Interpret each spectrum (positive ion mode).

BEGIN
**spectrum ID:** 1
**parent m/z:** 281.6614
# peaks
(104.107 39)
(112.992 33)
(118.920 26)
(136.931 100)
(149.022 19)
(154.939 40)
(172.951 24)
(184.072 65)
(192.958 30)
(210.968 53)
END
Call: Likely inorganic or metal-containing ion. (p = 0.80). tR 7.6 min.

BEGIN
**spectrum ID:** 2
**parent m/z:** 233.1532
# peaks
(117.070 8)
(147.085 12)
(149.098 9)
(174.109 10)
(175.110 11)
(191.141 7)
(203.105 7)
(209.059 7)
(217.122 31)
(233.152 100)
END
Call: Composition C15H21O2+; not identified further. tR 6.0 min.

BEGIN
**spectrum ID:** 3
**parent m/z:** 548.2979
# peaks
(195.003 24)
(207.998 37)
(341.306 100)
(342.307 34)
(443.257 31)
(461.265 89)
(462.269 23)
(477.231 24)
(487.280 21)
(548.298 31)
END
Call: Tentatively the lipid LPS 18:0 (C24H48NO9P, [M+Na]+). (p = 0.62). tR 7.6 min.
Peaks:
  548.298 C24H48NNaO9P+ (precursor)
  487.280 C23H45NaO7P+ loss of CH3NO2
  341.306 C21H41O3+
  207.998 C3H8NNaO6P+

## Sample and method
Source: Homo sapiens
Instrument: maXis
Preparation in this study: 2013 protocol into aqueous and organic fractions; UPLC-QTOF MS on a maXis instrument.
Method: organic extract, maXis
Material: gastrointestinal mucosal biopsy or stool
Project: Human dataset
Accession: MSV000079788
